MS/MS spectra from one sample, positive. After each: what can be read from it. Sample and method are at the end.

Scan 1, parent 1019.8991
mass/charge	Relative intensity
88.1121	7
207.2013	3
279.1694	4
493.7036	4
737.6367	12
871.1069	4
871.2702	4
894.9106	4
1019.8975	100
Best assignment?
Ion formula C65H120NaO6+; adduct and structure open. Another ion of the same compound would help confirm this.

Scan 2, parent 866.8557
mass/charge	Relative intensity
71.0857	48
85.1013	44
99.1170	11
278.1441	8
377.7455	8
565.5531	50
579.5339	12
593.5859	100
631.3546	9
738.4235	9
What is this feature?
Fragments with one fitting formula: 99.1170 C7H15+, 85.1013 C6H13+, 71.0857 C5H11+. No formula scored well. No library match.

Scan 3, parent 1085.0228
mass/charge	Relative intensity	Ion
88.1122	100
97.8605	5
113.9703	5
158.1943	5
233.0022	5
460.3791	5	C29H50NO3+
545.7273	5
840.9053	5
What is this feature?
Best ion formula, uncertain: C70H134NO6+.

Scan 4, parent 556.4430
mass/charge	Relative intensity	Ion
86.0620	4
88.1018	4
89.0599	96	C4H9O2+
102.9598	4
133.0861	100	C6H13O3+
177.1123	38	C8H17O4+
221.1382	8	C10H21O5+
371.2280	66	C16H35O9+
What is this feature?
Likely Octaethylene glycol monododecyl ether, CCCCCCCCCCCCOCCOCCOCCOCCOCCOCCOCCOCCO or a close isomer (C28H58O9, [M+NH4]+). Likely class: Organooxygen compounds.
Candidates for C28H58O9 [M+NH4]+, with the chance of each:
- Octaethylene glycol monododecyl ether, CCCCCCCCCCCCOCCOCCOCCOCCOCCOCCOCCOCCO, p=0.75
- something else, p=0.25

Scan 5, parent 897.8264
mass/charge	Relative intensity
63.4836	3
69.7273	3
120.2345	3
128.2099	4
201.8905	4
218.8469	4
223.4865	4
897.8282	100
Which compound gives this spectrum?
Best ion formula, uncertain: C57H110NaO5+. Another ion of the same compound would help confirm this.

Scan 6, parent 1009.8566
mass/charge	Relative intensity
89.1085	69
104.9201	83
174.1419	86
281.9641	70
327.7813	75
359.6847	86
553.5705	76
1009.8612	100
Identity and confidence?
Ion formula C63H118KO6+; adduct and structure open. Another ion of the same compound would help confirm this. Some main peaks are unassigned, so the spectrum may be mixed.

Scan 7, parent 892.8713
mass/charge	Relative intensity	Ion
71.0857	48	C5H11+
83.0858	8	C6H11+
85.1009	17	C6H13+
93.0644	8
97.1012	16	C7H13+
271.3322	8
271.8781	8
550.1733	8
565.5496	10
619.6015	100	C41H79O3+
Which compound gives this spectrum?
Best ion formula, uncertain: C57H114NO5+.

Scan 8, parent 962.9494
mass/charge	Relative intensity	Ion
88.1122	100
109.1153	3
158.9523	4
178.8250	4
185.8207	3
248.7768	3
559.0567	4
579.5352	5	C37H71O4+
834.7461	4
913.1160	4
What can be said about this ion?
Best ion formula, uncertain: C62H124NO5+.

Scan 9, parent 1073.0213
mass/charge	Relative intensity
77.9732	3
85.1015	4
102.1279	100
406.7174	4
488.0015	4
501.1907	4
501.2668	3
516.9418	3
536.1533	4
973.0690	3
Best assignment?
Best ion formula, uncertain: C69H134NO6+.

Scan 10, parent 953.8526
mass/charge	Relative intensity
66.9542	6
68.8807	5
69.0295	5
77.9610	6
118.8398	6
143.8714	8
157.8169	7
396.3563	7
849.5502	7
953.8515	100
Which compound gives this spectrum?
Ion formula C60H114NaO6+; adduct and structure open. Another ion of the same compound would help confirm this.

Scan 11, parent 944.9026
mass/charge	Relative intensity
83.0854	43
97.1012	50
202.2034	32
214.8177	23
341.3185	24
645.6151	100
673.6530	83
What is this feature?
Best ion formula, uncertain: C61H118NO5+.

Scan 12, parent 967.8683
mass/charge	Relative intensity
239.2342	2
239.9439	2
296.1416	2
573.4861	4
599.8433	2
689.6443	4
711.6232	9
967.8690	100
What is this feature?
Ion formula C61H116NaO6+; adduct and structure open. Another ion of the same compound would help confirm this.

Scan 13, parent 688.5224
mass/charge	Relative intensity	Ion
51.0238	7	C4H3+
89.0598	95	C4H9O2+
133.0858	100	C6H13O3+
177.1125	17	C8H17O4+
229.9675	9
232.1815	8
290.1642	9
325.1775	10
367.3440	8
503.3051	20	C22H47O12+
Annotation?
C34H74NO12+; most likely C34H70O12 as [M+NH4]+. No structure assigned.
Candidates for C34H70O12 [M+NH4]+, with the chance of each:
- CCCCCCCCCCCCOCCOCCOCCOCCOCCOCCOCCOCCOCCOCCOCCO, p=0.36
- CCCCCCCCCCC(C)OCCOCCOCCOCCOCCOCCOCCOCCOCCOCCOCCO (in silico), p=0.04
- something else, p=0.60

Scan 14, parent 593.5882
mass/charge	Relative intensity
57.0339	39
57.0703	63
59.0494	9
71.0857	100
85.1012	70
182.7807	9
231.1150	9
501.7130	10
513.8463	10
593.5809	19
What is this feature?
Formula candidates: C39H77O3+ (67% of fragment height). The first would be C39H76O3 as [M+H]+. If C39H77O3+: assigned ions: 85.1012 C6H13+, 71.0857 C5H11+, 59.0494 C3H7O+, 57.0703 C4H9+, 57.0339 C3H5O+. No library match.

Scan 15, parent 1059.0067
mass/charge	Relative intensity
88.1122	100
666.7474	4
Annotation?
Best ion formula, uncertain: C68H132NO6+.

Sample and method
Species: Homo sapiens
Instrument: Thermo Q Exactive Orbitrap
This injection: strain: 22Rv1; extract: butanol-methanol 1:1; genotype: wild type control; material: prostate cancer cells; chromatography: Reversed phase; Acquity CSH C18 (100 x 2.1mm, 1.7um); condition: 22rv1_CTL
Title: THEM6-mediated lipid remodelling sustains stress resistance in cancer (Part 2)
